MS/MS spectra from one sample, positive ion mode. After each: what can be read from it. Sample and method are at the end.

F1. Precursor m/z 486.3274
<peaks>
143.1067 = 100 "C8H15O2+"
484.3043 = 33
466.2926 = 14
144.1095 = 10
469.3019 = 9
448.2823 = 8
177.1152 = 7
117.0894 = 7
133.0849 = 5 "C6H13O3+"
89.0587 = 5 "C4H9O2+"
175.1285 = 4
163.1198 = 3
186.0871 = 3
449.2900 = 3
</peaks>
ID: Likely formula C22H44O10 ([M+NH4]+, ion C22H48NO10+). This scan alone may not settle the call. tR 172 s.
Chance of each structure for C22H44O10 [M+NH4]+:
0.41 CCCCCC(=O)OCCOCCOCCOCCOCCOCCOCCOCCO
0.59 something else

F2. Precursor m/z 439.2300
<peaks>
439.2300 = 100 "precursor"
379.2079 = 21 "C19H32NaO6+ (C2H4O2 lost)"
177.1633 = 15 "C13H21+"
437.2510 = 12
437.3245 = 9
121.1019 = 6
436.3233 = 4
319.1865 = 4 "C17H28NaO4+ (C4H8O4 lost)"
380.2098 = 3
107.0871 = 3
95.0853 = 2 "C7H11+"
135.1164 = 2 "C10H15+"
199.1713 = 2
93.0686 = 2 "C7H9+"
</peaks>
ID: Tentative composition C21H36NaO8+. This scan alone may not settle the call. tR 242 s.

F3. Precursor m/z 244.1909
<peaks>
226.1784 = 100 "C13H24NO2+ (H2O lost)"
227.1844 = 19
143.0499 = 14
226.1283 = 13
170.1006 = 12
182.0958 = 10
179.0204 = 9
83.0869 = 9
201.0803 = 8
120.0868 = 7
136.0046 = 7
163.1466 = 7 "C12H19+ (CH7NO3 lost)"
167.0717 = 7
164.1546 = 6
</peaks>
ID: [M+H]+ of C13H25NO3; a weak lead is N-Undecanoylglycine, CCCCCCCCCCC(=O)NCC(=O)O or something close to it. tR 177 s.
Chance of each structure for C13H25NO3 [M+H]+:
0.44 N-Undecanoylglycine, CCCCCCCCCCC(=O)NCC(=O)O
0.56 something else

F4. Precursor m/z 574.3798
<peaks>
143.1067 = 100 "C8H15O2+"
144.1107 = 14
89.0584 = 13 "C4H9O2+"
557.3508 = 10 "C26H53O12+ (NH3 lost)"
133.0836 = 10
574.3828 = 8 "precursor"
177.1097 = 8
145.1096 = 5
275.1832 = 5
221.1388 = 4
571.2584 = 4
187.1292 = 3
80.0531 = 3
103.0388 = 3
</peaks>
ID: Tentative composition C26H56NO12+. This spectrum alone may not be enough to confirm it. tR 174 s.
Chance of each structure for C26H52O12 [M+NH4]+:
0.43 CCCCCC(=O)OCCOCCOCCOCCOCCOCCOCCOCCOCCOCCO
0.57 something else

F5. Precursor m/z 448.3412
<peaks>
430.3309 = 100 "C27H44NO3+ (H2O lost)"
428.3168 = 30
431.3346 = 20
161.1313 = 9 "C12H17+"
429.1211 = 6
128.0718 = 6
237.0776 = 6
446.3304 = 6
149.0208 = 5
193.0528 = 5
255.2136 = 5
446.2573 = 4
432.3394 = 3
187.1460 = 3
</peaks>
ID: Tentative composition C27H46NO4+. This scan alone may not settle the call. tR 176 s.

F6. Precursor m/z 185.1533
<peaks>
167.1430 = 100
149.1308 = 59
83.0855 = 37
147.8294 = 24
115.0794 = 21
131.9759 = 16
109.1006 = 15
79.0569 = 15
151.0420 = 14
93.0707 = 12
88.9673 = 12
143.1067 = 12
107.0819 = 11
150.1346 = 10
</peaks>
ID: [M+H]+ of C11H20O2; a weak lead is gamma-Undecalactone, CCCCCCCC1CCC(=O)O1 or something close to it. tR 179 s.

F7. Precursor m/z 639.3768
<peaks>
593.3344 = 100
468.2496 = 69 "C28H36O6+•"
344.1722 = 45 "C19H24N2O4+•"
343.1652 = 24
469.2541 = 23
594.3365 = 19
211.1277 = 14 "C7H19N2O5+"
285.1580 = 13 "C17H21N2O2+"
639.3752 = 13 "precursor"
301.1536 = 12 "C17H21N2O3+"
329.1501 = 11 "C21H19N3O+•"
345.1719 = 10
89.0596 = 9
231.1136 = 9
</peaks>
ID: Likely formula C35H50N4O7 ([M+H]+, ion C35H51N4O7+). tR 170 s.

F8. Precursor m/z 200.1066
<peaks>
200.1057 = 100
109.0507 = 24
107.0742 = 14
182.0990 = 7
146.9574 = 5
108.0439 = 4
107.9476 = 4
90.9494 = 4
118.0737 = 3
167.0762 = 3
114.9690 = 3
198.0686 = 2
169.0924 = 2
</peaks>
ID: Likely formula C13H13NO ([M+H]+, ion C13H14NO+). tR 211 s.

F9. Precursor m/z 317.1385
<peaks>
281.1164 = 100 "C18H17O3+ (2 H2O lost)"
133.0636 = 85 "C9H9O+ (C9H12O4 lost)"
282.1194 = 27
107.0487 = 26 "C7H7O+"
161.0615 = 22
187.0697 = 22
159.0808 = 20 "C11H11O+ (C7H10O4 lost)"
205.0820 = 19
263.0981 = 19
145.0618 = 17
166.0834 = 17
148.0757 = 16
145.1004 = 15 "C11H13+ (C7H8O5 lost)"
106.0641 = 15
</peaks>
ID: Likely formula C18H20O5 ([M+H]+, ion C18H21O5+). tR 152 s.

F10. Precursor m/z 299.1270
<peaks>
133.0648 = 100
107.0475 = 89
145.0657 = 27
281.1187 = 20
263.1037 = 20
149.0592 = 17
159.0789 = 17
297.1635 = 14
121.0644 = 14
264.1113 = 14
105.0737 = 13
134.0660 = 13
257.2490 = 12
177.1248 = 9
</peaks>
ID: Composition C18H19O4+; not identified further. This scan alone may not settle the call. tR 180 s.

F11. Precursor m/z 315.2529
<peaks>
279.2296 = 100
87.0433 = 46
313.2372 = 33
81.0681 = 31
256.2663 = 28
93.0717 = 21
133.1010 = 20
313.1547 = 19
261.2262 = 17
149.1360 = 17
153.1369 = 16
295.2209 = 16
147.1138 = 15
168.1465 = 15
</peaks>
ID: Composition C18H35O4+; not identified further. Some main peaks are unassigned, so the spectrum may be mixed. tR 232 s.

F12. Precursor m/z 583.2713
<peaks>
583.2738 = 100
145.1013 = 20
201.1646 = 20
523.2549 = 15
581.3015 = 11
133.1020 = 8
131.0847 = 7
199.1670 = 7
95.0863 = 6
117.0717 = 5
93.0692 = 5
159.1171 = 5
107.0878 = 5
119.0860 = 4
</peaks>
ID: Tentative composition C27H44NaO12+. This scan alone may not settle the call. tR 218 s.

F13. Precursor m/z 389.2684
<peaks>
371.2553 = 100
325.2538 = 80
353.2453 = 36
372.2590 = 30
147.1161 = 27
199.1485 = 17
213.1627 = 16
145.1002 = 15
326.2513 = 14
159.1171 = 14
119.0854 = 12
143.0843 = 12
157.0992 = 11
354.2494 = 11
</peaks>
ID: Composition C24H37O4+; not identified further. tR 214 s.

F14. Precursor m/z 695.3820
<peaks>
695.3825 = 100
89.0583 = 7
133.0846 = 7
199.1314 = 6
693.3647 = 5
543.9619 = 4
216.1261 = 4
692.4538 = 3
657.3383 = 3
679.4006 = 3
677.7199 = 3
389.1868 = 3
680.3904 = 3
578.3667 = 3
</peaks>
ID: Composition C31H60NaO15+; not identified further. This ion alone may not settle the call. tR 167 s.

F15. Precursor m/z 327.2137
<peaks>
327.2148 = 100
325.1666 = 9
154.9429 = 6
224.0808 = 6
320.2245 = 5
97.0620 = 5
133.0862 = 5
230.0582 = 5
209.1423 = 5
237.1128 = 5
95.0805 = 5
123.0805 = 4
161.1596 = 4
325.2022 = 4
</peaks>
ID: Composition C16H32NaO5+; not identified further. This ion alone may not settle the call. tR 233 s.

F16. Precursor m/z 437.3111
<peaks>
199.1685 = 100 "C12H23O2+"
200.1734 = 11
299.2580 = 11 "C18H35O3+ (C4H10O5 lost)"
89.0596 = 3
379.2098 = 3
133.0882 = 2
</peaks>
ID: [M+H]+ of C22H44O8; best candidate, uncertain: CCCCCCCCCC(=O)OCCOCCOCCOCCOCCOCCO. tR 227 s.
Chance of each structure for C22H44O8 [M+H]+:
0.56 CCCCCCCCCC(=O)OCCOCCOCCOCCOCCOCCO
0.44 something else

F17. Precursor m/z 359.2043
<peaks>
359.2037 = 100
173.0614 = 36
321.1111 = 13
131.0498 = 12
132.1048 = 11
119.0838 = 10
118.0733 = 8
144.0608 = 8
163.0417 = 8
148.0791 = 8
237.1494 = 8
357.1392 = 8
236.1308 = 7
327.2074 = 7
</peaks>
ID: Not annotated. tR 169 s.

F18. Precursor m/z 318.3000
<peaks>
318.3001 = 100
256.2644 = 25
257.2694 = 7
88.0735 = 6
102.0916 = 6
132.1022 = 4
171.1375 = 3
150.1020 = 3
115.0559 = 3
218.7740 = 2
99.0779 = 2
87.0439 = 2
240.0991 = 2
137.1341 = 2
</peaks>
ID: Likely formula C18H39NO3 ([M+H]+, ion C18H40NO3+). tR 218 s.

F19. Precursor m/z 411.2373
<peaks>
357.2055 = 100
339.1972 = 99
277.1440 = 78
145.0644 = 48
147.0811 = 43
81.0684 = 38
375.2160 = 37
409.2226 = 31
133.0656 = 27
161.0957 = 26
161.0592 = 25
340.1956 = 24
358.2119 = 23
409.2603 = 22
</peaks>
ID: Tentative composition C22H35O7+. tR 178 s.

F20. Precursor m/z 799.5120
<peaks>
411.2508 = 100 "C26H35O4+"
410.3081 = 28
412.2534 = 24
413.2617 = 4
411.3098 = 4
437.2035 = 4
429.2701 = 3
796.5363 = 3
795.5168 = 3
461.1981 = 3
497.2720 = 3
411.2029 = 3
296.0573 = 2
96.0754 = 2
</peaks>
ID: Tentative composition C48H72NaO8+. tR 214 s.

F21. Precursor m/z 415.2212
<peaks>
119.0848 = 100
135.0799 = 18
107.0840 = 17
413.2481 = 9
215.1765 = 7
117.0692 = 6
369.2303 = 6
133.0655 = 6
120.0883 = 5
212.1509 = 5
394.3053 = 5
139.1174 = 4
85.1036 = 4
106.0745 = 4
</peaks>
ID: Small ions: 135.0799 C9H11O+, 119.0848 C9H11+, 117.0692 C9H9+. tR 217 s.

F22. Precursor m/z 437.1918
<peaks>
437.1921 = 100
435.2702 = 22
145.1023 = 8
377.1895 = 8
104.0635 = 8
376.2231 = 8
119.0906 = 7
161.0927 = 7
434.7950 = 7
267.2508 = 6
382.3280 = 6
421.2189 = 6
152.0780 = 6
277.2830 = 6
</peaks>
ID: Tentative composition C24H30NaO6+. This scan alone may not settle the call. tR 216 s.

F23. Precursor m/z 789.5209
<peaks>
199.1692 = 100 "C12H23O2+"
133.0854 = 12 "C6H13O3+"
200.1727 = 11
89.0598 = 7 "C4H9O2+"
177.1124 = 6 "C8H17O4+"
331.2493 = 3
243.1941 = 2
789.5172 = 2 "precursor"
</peaks>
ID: Tentative composition C38H77O16+. tR 219 s.

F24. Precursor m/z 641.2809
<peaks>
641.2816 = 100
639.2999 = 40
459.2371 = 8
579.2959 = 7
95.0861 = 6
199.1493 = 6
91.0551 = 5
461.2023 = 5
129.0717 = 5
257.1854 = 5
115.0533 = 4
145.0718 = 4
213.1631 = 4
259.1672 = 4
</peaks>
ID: No confident match or formula. tR 203 s.

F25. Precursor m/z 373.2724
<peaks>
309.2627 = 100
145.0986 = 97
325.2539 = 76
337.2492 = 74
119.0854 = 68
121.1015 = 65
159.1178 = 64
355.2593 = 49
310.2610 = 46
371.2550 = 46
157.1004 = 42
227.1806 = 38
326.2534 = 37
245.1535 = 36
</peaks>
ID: Composition C24H37O3+; not identified further. This scan alone may not settle the call. tR 210 s.

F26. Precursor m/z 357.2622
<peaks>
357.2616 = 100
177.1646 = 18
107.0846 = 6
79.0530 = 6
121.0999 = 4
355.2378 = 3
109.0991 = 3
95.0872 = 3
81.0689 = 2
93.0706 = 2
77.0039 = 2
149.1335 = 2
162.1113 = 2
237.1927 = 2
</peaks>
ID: Tentative composition C18H38NaO5+. This ion alone may not settle the call. tR 241 s.

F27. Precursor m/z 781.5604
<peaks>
391.2845 = 100
373.2719 = 57 "C24H37O3+"
309.2568 = 40 "C23H33+"
355.2612 = 34 "C24H35O2+"
392.2860 = 24
374.2801 = 17 "C24H38O3+•"
145.1010 = 15 "C11H13+"
337.2550 = 12
778.5000 = 9
777.4949 = 9
447.2417 = 8
310.2613 = 8
356.2678 = 8
149.1327 = 7 "C11H17+"
</peaks>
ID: Composition C48H77O8+; not identified further. Likely class: Steroids and steroid derivatives. tR 208 s.

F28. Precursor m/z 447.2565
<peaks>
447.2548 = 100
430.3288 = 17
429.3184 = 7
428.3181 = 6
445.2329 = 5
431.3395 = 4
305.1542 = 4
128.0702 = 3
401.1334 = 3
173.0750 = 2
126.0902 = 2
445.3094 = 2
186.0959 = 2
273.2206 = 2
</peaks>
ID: Small ions: 128.0702 C6H10NO2+. tR 172 s.

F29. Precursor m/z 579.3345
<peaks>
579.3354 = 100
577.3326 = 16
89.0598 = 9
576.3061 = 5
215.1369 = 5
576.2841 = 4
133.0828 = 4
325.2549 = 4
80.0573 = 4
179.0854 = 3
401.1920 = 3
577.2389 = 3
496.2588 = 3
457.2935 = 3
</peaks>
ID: Tentative composition C26H52NaO12+. This ion alone may not settle the call. tR 175 s.

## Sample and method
Organism: Homo sapiens
MS platform: maXis
Sample: treatment: diet with more than 30 types of plants; method: maXis QTOF LC-MS
Project: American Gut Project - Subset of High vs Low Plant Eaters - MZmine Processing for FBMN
